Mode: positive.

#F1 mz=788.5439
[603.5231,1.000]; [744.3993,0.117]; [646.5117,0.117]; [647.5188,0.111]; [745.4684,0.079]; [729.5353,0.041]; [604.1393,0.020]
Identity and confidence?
Likely formula C42H78NO10P ([M+H]+, ion C42H79NO10P+). Likely class: Glycerophospholipids. This scan alone may not settle the call. Confidence 0.93. It comes off at 1090 s.
Fragment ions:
- 603.5231: C38H69NO4+•
- 647.5188: C40H72O4P+

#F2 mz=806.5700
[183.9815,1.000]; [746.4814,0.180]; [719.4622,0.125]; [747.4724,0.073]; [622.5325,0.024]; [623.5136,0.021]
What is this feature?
Ion formula probably C46H81NO8P+. This scan alone may not settle the call. Much of the strong signal is not assigned to this ion. It comes off at 1093 s.

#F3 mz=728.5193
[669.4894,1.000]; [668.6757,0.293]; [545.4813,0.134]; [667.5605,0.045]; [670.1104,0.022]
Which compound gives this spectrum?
Ion formula C38H76NNaO8P+; adduct and structure open. This scan alone may not settle the call. It comes off at 1109 s.

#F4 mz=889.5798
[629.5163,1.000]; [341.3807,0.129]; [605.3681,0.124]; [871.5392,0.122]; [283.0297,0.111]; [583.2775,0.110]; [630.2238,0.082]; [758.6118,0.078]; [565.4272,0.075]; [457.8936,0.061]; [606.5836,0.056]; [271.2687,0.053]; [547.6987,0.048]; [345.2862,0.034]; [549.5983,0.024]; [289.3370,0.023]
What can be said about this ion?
Tentatively the lipid PI 38:3 (C47H85O13P, [M+H]+). This scan alone may not settle the call. Confidence 0.69. It comes off at 1123 s.
Fragment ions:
- 605.3681: C27H58O12P+
- 629.5163: C40H69O5+

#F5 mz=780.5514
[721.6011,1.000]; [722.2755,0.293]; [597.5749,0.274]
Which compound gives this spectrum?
Ion formula C42H80NNaO8P+; adduct and structure open. This scan alone may not settle the call. Much of the strong signal is not assigned to this ion. It comes off at 1128 s.

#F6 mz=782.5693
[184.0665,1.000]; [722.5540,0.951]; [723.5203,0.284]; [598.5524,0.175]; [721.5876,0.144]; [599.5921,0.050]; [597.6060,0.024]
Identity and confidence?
Ion formula probably C44H81NO8P+. This scan alone may not settle the call. It comes off at 1129 s.

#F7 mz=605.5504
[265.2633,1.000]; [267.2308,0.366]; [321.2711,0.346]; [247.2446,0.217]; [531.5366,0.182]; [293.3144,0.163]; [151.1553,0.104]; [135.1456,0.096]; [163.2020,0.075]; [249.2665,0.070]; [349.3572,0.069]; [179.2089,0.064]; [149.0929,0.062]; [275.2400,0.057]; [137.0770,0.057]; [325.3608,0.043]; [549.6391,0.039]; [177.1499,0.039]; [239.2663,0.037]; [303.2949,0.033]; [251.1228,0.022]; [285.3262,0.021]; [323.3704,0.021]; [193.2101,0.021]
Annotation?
Ion formula C39H73O4+; adduct and structure open. This scan alone may not settle the call. Much of the strong signal is not assigned to this ion. It comes off at 1130 s.

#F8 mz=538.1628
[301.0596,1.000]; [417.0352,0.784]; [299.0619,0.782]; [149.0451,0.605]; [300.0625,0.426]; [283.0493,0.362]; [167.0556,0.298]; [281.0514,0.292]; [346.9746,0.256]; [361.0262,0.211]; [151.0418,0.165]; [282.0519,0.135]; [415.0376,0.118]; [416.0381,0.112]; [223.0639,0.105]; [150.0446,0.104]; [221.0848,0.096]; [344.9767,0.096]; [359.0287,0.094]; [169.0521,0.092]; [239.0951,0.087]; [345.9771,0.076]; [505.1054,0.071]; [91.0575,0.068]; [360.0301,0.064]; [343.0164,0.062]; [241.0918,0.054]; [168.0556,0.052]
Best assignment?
By mass alone: 168.0556 C10H6N3+, 149.0451 C5H9O5+. It comes off at 1132 s.

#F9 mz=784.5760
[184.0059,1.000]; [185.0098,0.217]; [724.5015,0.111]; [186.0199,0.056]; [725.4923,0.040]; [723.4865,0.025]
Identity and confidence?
Ion formula probably C44H81NO8P+. What was isolated is the M+2 isotope of that ion. It comes off at 1133 s.

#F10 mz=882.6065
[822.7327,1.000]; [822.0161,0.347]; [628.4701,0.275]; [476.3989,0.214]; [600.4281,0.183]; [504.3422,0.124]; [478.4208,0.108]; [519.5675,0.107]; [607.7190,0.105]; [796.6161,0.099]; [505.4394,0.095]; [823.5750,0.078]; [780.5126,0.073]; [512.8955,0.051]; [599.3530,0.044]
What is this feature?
Ion formula probably C45H89NO13P+. This ion alone may not settle the call. Much of the strong signal is not assigned to this ion. It comes off at 1137 s.

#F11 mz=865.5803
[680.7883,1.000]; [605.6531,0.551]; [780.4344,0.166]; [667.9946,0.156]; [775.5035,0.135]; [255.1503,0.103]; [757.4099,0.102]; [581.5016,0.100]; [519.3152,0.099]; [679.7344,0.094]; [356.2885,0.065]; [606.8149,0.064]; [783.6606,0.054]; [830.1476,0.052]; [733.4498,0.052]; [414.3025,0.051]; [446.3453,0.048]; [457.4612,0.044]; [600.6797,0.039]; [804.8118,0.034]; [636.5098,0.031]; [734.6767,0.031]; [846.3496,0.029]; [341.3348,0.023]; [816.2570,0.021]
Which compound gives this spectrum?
Ion formula probably C45H86O13P+. This ion alone may not settle the call. Much of the strong signal is not assigned to this ion. It comes off at 1139 s.

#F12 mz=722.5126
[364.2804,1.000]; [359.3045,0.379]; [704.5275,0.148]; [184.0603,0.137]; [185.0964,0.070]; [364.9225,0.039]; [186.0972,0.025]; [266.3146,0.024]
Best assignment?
Ion formula probably C41H73NO7P+. This scan alone may not settle the call. It comes off at 1140 s.

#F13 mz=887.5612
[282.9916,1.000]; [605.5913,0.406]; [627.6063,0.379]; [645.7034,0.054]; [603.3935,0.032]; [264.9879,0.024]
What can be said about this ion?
Ion formula probably C45H85NaO13P+. This scan alone may not settle the call. It comes off at 1142 s.

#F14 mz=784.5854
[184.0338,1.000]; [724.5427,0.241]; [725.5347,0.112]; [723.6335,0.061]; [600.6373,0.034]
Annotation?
Ion formula C44H83NO8P+; adduct and structure open. This scan alone may not settle the call. It comes off at 1149 s.

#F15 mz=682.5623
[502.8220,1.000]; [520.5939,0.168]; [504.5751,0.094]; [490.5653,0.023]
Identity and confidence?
Reads as inorganic or metal-containing ion. Confidence 0.80. It comes off at 1150 s.

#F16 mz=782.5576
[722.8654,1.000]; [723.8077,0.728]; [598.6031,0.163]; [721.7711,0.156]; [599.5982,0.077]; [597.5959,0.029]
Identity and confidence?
Ion formula probably C42H80NNaO8P+. What was isolated is the M+2 isotope of that ion. It comes off at 1153 s.

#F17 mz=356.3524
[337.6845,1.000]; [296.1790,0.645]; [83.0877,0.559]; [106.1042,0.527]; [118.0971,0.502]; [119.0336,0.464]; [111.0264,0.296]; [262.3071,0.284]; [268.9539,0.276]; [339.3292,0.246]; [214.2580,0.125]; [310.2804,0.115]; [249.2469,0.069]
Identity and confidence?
Ion formula C22H46NO2+; adduct and structure open. Much of the strong signal is not assigned to this ion. It comes off at 1161 s.

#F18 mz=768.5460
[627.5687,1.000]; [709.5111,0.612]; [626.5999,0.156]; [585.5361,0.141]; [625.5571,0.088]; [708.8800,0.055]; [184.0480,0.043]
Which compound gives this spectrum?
Ion formula C43H77NO8P+; adduct and structure open. What was isolated is the M+2 isotope of that ion. It comes off at 1169 s.

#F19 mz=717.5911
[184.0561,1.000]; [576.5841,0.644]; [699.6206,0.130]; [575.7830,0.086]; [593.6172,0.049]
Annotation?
Ion formula C40H82N2O6P+; adduct and structure open. This scan alone may not settle the call. Much of the strong signal is not assigned to this ion. It comes off at 1170 s.

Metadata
Species: Homo sapiens
MS platform: LTQ Orbitrap Velos
Study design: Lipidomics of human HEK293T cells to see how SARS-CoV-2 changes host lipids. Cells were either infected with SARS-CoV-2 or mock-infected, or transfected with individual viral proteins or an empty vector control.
Strain: HEK293T
Time: 48 h
Treatment: empty vector control (PLVX)
Material: cells
Title: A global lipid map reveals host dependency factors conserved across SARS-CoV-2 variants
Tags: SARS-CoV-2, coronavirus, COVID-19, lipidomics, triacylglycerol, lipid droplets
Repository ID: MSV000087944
